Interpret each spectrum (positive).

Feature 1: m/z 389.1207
197.0068;2 [C8H5O6+ loss of C12H16O2] / 221.0360;2 / 267.0684;2 / 316.0536;2 / 341.0645;6 [C18H13O7+ loss of C2H8O]
343.0459;3 / 357.0460;2 / 359.0735;19 [C18H15O8+ loss of C2H6] / 374.1000;2 / 389.1223;100 [C20H21O8+ precursor]
Interpretation: Ion C20H21O8+, likely [M+H]+ of C20H20O8; structure open. Likely class: Flavonoids. Confidence 0.80. Eluted at 364 s.

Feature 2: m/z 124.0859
83.0609;2 [C4H7N2+ loss of C2H3N] / 105.9532;2 / 107.0609;2 [C6H7N2+ loss of NH3] / 124.0868;100 [C6H10N3+ precursor]
Interpretation: Ion formula probably C6H10N3+. This scan alone may not settle the call. Confidence 0.84. Eluted at 854 s.

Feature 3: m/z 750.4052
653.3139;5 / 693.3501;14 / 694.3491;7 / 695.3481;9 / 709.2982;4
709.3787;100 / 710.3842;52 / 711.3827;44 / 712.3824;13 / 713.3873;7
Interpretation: Candidate ion formulas, none certain: C39H60NO13+ (score 0.17, explains 87%). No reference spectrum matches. Eluted at 822 s.

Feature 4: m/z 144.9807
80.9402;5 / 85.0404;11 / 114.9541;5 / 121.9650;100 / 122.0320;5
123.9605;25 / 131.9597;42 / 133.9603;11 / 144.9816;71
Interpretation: Ion formula probably C2H7ClO3P+. This scan alone may not settle the call. Much of the strong signal is not assigned to this ion. Eluted at 656 s.

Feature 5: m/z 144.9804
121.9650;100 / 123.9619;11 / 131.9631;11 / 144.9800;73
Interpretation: Likely inorganic or metal-containing ion. Confidence 0.80. Eluted at 742 s.

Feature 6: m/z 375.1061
169.0093;8 / 197.0058;15 [C8H5O6+ loss of C11H14O2] / 317.0763;8 / 327.0466;19 [C17H11O7+ loss of C2H8O] / 342.0767;16
343.0993;9 / 345.0573;54 [C17H13O8+ loss of C2H6] / 346.0714;9 / 360.0790;12 / 375.1085;100 [C19H19O8+ precursor]
Interpretation: Tentatively skullcapflavone II, COc1cccc(O)c1-c1cc(=O)c2c(O)c(OC)c(OC)c(OC)c2o1 or a related isomer (C19H18O8, [M+H]+). Likely class: Flavonoids. Confidence 0.56. Eluted at 317 s.
Ranked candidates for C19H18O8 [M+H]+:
Hymenoxin, COc1ccc(-c2cc(=O)c3c(O)c(OC)c(O)c(OC)c3o2)cc1OC, p=0.22
COc1ccc(O)cc1-c1cc(=O)c2c(O)c(OC)c(OC)c(OC)c2o1, p=0.08
COc1cc(-c2cc(=O)c3c(OC)c(O)c(OC)c(OC)c3o2)ccc1O, p=0.06
COc1ccc(-c2cc(=O)c3c(OC)c(O)c(O)c(OC)c3o2)cc1OC, p=0.05
skullcapflavone II, COc1cccc(O)c1-c1cc(=O)c2c(O)c(OC)c(OC)c(OC)c2o1, p=0.05
something else, p=0.54

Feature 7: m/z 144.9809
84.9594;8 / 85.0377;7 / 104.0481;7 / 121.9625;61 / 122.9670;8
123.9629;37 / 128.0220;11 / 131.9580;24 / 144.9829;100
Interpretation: Likely inorganic or metal-containing ion. Confidence 0.80. Eluted at 627 s.

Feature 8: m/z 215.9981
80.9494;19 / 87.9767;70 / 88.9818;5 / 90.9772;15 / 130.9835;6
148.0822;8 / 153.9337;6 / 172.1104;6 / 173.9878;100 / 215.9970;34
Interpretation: Likely inorganic or metal-containing ion. This scan alone may not settle the call. Confidence 0.77. Eluted at 859 s.

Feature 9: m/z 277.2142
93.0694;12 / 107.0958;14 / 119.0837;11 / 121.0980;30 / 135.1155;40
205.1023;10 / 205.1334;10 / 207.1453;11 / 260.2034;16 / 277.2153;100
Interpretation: The ion is C18H29O2+. This scan alone may not settle the call. Eluted at 410 s.

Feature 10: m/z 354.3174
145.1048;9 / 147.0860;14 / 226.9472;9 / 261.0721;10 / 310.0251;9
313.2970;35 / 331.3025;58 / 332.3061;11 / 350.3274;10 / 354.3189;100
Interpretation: No formula scored well. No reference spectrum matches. Eluted at 670 s.

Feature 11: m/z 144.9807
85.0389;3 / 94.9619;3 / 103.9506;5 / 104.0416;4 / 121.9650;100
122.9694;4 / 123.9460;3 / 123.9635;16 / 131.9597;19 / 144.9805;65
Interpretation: Likely inorganic or metal-containing ion. Confidence 0.80. Eluted at 705 s.

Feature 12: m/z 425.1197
154.0314;2 / 249.0311;3 / 313.2839;3 / 356.4148;2 / 383.9835;4
395.0744;50 [C19H16NaO8+ loss of C2H6] / 396.0750;10 / 404.1390;4 / 410.0974;7 / 425.1188;100 [C21H22NaO8+ precursor]
Interpretation: Ion C21H22NaO8+, likely [M+Na]+ of C21H22O8; structure open. Likely class: Flavonoids. This scan alone may not settle the call. Confidence 0.80. Eluted at 315 s.

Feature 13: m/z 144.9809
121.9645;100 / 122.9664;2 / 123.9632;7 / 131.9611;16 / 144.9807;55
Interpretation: Likely inorganic or metal-containing ion. Confidence 0.80. Eluted at 846 s.

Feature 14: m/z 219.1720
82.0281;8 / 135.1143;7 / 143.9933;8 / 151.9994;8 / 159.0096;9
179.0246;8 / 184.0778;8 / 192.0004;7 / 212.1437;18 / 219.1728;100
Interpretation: Ion formula probably C15H23O+. This scan alone may not settle the call. Eluted at 454 s.

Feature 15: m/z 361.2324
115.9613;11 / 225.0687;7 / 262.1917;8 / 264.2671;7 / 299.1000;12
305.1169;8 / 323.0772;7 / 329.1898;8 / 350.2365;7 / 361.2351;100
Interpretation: Ion formula probably C20H34NaO4+. This ion alone may not settle the call. Eluted at 450 s.

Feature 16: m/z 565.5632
281.2897;5 / 282.2770;100 [C18H36NO+] / 282.3352;3 / 283.2788;21 / 299.3013;24
309.3239;8 [C20H41N2+] / 310.3084;93 [C20H40NO+] / 311.3130;15 / 327.3388;14 [C20H43N2O+] / 565.5650;73 [C36H73N2O2+ precursor]
Interpretation: Likely N-[2-(hexadecanoylamino)ethyl]octadecanamide, CCCCCCCCCCCCCCCCCC(=O)NCCNC(=O)CCCCCCCCCCCCCCC or a close isomer (C36H72N2O2, [M+H]+). Likely class: Fatty Acyls. This scan alone may not settle the call. Confidence 0.74. Eluted at 789 s.
Ranked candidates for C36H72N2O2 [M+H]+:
N-[2-(hexadecanoylamino)ethyl]octadecanamide, CCCCCCCCCCCCCCCCCC(=O)NCCNC(=O)CCCCCCCCCCCCCCC, p=0.74
something else, p=0.26

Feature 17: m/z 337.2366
83.0862;10 [C6H11+] / 97.1021;9 [C7H13+] / 125.0986;14 / 216.1458;11 / 251.1578;14
263.1972;13 [C17H27O2+ loss of C3H6O2] / 291.1958;100 [C18H27O3+ loss of C2H6O] / 292.2017;13 / 319.2258;33 [C20H31O3+ loss of H2O] / 334.9973;11
Interpretation: Ion C20H33O4+, likely [M+H]+ of C20H32O4; structure open. Confidence 0.76. Eluted at 500 s.

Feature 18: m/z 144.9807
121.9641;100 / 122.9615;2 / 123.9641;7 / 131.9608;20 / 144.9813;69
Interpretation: Likely inorganic or metal-containing ion. Confidence 0.80. Eluted at 784 s.

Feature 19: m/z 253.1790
79.0544;43 [C6H7+ loss of C9H18O3] / 81.0698;25 [C6H9+ loss of C9H16O3] / 93.0687;50 [C7H9+ loss of C8H16O3] / 147.1145;35 / 159.1012;16 [C8H15O3+ loss of C7H10]
161.1252;18 / 171.1148;22 [C13H15+ loss of C2H10O3] / 179.1398;20 / 207.1356;100 [C13H19O2+ loss of C2H6O] / 235.1666;17 [C15H23O2+ loss of H2O]
Interpretation: Ion C15H25O3+, likely [M+H]+ of C15H24O3; structure open. Confidence 0.75. Eluted at 426 s.

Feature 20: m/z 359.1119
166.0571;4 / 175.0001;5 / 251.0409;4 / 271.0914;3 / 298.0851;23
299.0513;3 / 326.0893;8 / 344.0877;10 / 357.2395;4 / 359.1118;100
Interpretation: The ion is C19H19O7+. This scan alone may not settle the call. Eluted at 339 s.

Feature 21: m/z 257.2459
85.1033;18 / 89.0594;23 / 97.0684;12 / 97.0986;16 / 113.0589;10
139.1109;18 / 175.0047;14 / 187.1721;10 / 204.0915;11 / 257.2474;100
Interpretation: Ion formula probably C16H33O2+. Eluted at 606 s.

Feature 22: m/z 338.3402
83.0851;3 [C6H11+] / 97.0630;3 [C6H9O+] / 97.0991;4 / 111.0839;3 / 184.1676;3 [C11H22NO+ loss of C11H22]
296.3240;3 / 303.2975;3 / 321.3144;20 [C22H41O+ loss of NH3] / 322.3162;5 / 338.3402;100 [C22H44NO+ precursor]
Interpretation: Probably FA 22:1 amide, C22H43NO, as [M+H]+. Confidence 0.89. Eluted at 683 s.

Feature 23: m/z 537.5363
255.2565;3 / 280.8307;3 / 281.2954;31 [C18H37N2+] / 282.2778;100 [C18H36NO+] / 283.2803;22
299.3058;24 [C18H39N2O+] / 300.3027;6 / 426.7653;3 / 515.0391;3 / 537.5367;82 [C34H69N2O2+ precursor]
Interpretation: Tentatively N-[2-(hexadecanoylamino)ethyl]hexadecanamide, CCCCCCCCCCCCCCCC(=O)NCCNC(=O)CCCCCCCCCCCCCCC or a related isomer (C34H68N2O2, [M+H]+). Likely class: Fatty Acyls. Confidence 0.66. Eluted at 856 s.
Ranked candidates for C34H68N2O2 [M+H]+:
N-[2-(hexadecanoylamino)ethyl]hexadecanamide, CCCCCCCCCCCCCCCC(=O)NCCNC(=O)CCCCCCCCCCCCCCC, p=0.66
something else, p=0.34

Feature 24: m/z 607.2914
431.1848;8 / 434.2045;5 [C25H28N3O4+ loss of C11H11NO] / 447.2229;6 [C27H31N2O4+ loss of C9H8N2O] / 448.2266;5 [C31H30NO2+ loss of C5H9N3O3] / 460.2251;10
461.2305;6 / 533.2495;17 [C33H33N4O3+ loss of C3H6O2] / 534.2577;5 [C35H36NO4+ loss of CH3N3O] / 535.2702;13 [C33H35N4O3+ loss of C3H4O2] / 607.2921;100 [C36H39N4O5+ precursor]
Interpretation: Ion C36H39N4O5+, likely [M+H]+ of C36H38N4O5; structure open. Likely class: Tetrapyrroles and derivatives. This scan alone may not settle the call. Confidence 0.76. Eluted at 616 s.

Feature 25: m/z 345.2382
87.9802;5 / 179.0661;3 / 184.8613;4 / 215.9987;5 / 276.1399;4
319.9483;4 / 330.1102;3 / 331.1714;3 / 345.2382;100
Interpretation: The ion is C20H34NaO3+. This ion alone may not settle the call. Eluted at 571 s.

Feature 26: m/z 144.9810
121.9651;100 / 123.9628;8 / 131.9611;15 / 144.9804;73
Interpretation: Likely inorganic or metal-containing ion. Confidence 0.80. Eluted at 823 s.

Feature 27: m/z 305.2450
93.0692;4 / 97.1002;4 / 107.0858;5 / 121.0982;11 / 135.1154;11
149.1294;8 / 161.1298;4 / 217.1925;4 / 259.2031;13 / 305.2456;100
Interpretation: Ion formula probably C20H33O2+. Eluted at 526 s.

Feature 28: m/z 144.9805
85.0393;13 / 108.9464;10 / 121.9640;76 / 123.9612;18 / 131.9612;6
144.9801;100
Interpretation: Ion formula probably C2H7ClO3P+. This scan alone may not settle the call. Much of the strong signal is not assigned to this ion. Eluted at 607 s.

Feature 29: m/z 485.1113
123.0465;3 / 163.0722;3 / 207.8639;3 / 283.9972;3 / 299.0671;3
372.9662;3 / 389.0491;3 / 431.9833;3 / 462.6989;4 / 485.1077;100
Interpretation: Ion formula probably C23H21F3N2NaO3S+. This ion alone may not settle the call. Eluted at 553 s.

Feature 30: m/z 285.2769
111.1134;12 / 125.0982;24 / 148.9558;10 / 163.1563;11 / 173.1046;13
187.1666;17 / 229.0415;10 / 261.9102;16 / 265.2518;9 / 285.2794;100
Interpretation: The ion is C18H37O2+. This scan alone may not settle the call. Eluted at 665 s.

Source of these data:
Organism or sample type: Citrus sinensis
Instrument: maXis 4G
This injection: material: leaf; extract: ethanol (100%)
Data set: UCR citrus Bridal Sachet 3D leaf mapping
